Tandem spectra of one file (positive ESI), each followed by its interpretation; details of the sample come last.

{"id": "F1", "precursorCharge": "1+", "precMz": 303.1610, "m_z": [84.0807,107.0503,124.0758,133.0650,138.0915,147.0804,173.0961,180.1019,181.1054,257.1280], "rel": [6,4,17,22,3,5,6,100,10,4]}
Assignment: Ion formula probably C18H23O4+. This spectrum alone may not be enough to confirm it. Much of the strong signal is not assigned to this ion. Observed at 171 s.

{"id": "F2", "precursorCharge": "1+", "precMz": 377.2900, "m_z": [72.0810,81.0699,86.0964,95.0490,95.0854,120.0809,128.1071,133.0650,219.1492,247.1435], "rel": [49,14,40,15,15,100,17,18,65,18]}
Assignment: Small ions: 120.0809 C8H10N+, 95.0854 C7H11+, 86.0964 C5H12N+, 81.0699 C6H9+, 72.0810 C4H10N+. Possible markers: 120.0809 (phenylalanine immonium), 86.0964 (leucine or isoleucine immonium). Tentative formulas, best first: C21H37N4O2+, score 0.13. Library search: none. Observed at 168 s.

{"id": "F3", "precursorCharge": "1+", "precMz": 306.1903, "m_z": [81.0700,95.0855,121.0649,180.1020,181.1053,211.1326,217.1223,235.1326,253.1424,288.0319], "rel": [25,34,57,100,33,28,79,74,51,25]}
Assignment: C14H28NO6+; most likely C14H24O6 as [M+NH4]+. No structure assigned. Confidence 0.98. Observed at 169 s.
Peaks: 253.1424 C14H21O4+ loss of 2 H2O + NH3 | 235.1326 C14H19O3+ loss of H9NO3 | 217.1223 C14H17O2+ loss of H11NO4 | 211.1326 C12H19O3+ loss of C2H9NO3 | 121.0649 C8H9O+ | 95.0855 C7H11+ | 81.0700 C6H9+
Ranked candidates for C14H24O6 [M+NH4]+: 0.29 3,10-dihydroxy-4,9-dimethyldodec-6-enedioic acid, CC(CC=CCC(C)C(O)CC(=O)O)C(O)CC(=O)O | 0.71 other

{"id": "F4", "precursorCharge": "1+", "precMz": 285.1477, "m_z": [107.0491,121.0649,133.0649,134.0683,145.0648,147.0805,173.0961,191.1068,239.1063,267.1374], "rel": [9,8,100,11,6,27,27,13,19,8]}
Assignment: C18H21O3+; most likely C18H20O3 as [M+H]+. No structure assigned. Confidence 0.85. Observed at 169 s.
Peaks: 267.1374 C18H19O2+ loss of H2O | 239.1063 C16H15O2+ loss of C2H6O | 191.1068 C12H15O2+ loss of C6H6O | 173.0961 C12H13O+ | 147.0805 C10H11O+ | 145.0648 C10H9O+ | 133.0649 C9H9O+ | 121.0649 C8H9O+ | 107.0491 C7H7O+
Ranked candidates: 0.07 CC1c2cc(CCCO)ccc2OC1c1ccc(O)cc1 as [M+H]+ | 0.05 Enterodiol, OCC(Cc1cccc(O)c1)C(CO)Cc1cccc(O)c1 as [M+H-H2O]+ | 0.88 other

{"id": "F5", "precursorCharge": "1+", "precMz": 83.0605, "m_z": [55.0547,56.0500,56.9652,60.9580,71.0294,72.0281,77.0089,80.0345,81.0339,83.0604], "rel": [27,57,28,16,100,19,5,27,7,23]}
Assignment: Ion formula C4H7N2+; adduct and structure open. A better scan would help confirm this. Much of the strong signal is not assigned to this ion. Observed at 170 s.

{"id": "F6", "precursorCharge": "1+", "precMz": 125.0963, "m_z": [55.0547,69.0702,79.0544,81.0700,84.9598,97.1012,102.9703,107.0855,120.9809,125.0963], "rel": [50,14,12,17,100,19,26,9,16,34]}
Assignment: C8H13O+; most likely C8H12O as [M+H]+. No structure assigned. Observed at 172 s.

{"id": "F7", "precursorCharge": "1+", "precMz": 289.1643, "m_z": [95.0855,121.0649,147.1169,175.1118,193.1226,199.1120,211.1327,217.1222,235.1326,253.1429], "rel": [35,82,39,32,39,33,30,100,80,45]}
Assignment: Losses from the precursor: 2 H2O to 253.1429, 3 H2O to 235.1326. Small ions: 147.1169 C11H15+, 95.0855 C7H11+. No confident formula. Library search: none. Observed at 168 s.

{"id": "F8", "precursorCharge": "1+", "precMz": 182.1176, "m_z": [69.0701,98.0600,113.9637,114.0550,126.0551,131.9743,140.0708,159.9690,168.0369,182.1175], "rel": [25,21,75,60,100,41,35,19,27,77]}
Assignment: C10H16NO2+; most likely C10H15NO2 as [M+H]+. No structure assigned. Confidence 0.90. Observed at 170 s.
Peaks: 182.1175 C10H16NO2+ (precursor) | 140.0708 C7H10NO2+ loss of C3H6 | 126.0551 C6H8NO2+ loss of C4H8 | 114.0550 C5H8NO2+ loss of C5H8 | 98.0600 C5H8NO+ loss of C5H8O | 69.0701 C5H9+

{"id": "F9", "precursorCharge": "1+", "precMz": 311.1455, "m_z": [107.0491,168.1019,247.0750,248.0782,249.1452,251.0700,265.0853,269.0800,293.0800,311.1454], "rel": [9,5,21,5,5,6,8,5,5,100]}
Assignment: No confident formula. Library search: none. Observed at 169 s.

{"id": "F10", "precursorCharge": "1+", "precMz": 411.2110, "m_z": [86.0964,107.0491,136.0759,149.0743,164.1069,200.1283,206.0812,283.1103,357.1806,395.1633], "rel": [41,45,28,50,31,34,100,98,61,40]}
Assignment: C20H31N2O7+; most likely C20H30N2O7 as [M+H]+. No structure assigned. A better scan would help confirm this. Confidence 0.73. Observed at 169 s.
Peaks: 357.1806 C20H25N2O4+ loss of 3 H2O | 206.0812 C11H12NO3+ | 200.1283 C10H18NO3+ | 164.1069 C10H14NO+ | 136.0759 C8H10NO+ | 107.0491 C7H7O+ | 86.0964 C5H12N+

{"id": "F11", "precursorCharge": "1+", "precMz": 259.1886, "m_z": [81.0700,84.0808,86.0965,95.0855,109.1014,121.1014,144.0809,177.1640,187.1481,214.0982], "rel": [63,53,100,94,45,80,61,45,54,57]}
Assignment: Small ions: 109.1014 C8H13+, 95.0855 C7H11+, 86.0965 C5H12N+, 84.0808 C5H10N+, 81.0700 C6H9+. Possible markers: 86.0965 (leucine or isoleucine immonium), 84.0808 (lysine or pipecolate immonium). No confident formula. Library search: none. Observed at 173 s.

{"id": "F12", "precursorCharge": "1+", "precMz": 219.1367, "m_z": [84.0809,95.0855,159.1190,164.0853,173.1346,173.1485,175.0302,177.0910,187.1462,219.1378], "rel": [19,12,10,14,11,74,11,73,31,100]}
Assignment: Losses from the precursor: C3H6 to 177.0910. Small ions: 95.0855 C7H11+, 84.0809 C5H10N+. Possible markers: 84.0809 (lysine or pipecolate immonium). No confident formula. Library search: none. Observed at 170 s.

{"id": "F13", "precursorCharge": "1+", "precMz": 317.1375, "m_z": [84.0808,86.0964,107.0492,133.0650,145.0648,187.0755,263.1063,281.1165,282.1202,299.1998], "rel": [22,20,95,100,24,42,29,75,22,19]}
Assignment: Losses from the precursor: 2 H2O to 281.1165, 3 H2O to 263.1063. Small ions: 86.0964 C5H12N+, 84.0808 C5H10N+. Possible markers: 86.0964 (leucine or isoleucine immonium), 84.0808 (lysine or pipecolate immonium). No confident formula. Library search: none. Observed at 173 s.

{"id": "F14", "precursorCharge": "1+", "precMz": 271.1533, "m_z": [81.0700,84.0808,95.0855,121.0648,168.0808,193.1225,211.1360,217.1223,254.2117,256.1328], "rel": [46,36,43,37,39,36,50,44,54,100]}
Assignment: Losses from the precursor: 3 H2O to 217.1223. Small ions: 95.0855 C7H11+, 84.0808 C5H10N+, 81.0700 C6H9+. Possible markers: 84.0808 (lysine or pipecolate immonium). No confident formula. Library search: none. Observed at 172 s.

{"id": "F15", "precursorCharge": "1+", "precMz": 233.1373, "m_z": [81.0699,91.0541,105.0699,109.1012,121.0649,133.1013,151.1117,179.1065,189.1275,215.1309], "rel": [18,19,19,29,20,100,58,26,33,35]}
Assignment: Losses from the precursor: 3 H2O to 179.1065. Small ions: 133.1013 C10H13+, 109.1012 C8H13+, 105.0699 C8H9+, 91.0541 C7H7+, 81.0699 C6H9+. Possible markers: 91.0541 (benzyl or tropylium). No confident formula. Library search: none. Observed at 168 s.

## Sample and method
Organism: Mus musculus
Instrument: Q-Exactive
Preparation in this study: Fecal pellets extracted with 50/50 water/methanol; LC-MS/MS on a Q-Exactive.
Dose: 4 weeks
Latitude and longitude as deposited: 32.84 N, 117.26 W
Treatment: room air control
Setting: On counter
Cage: 11
Extract: 50/50 water/methanol
Genotype: LDLR knockout
Time: collection 1
Material: feces
Medium: high-fat diet
Dataset: Mouse Fecal Metabolites
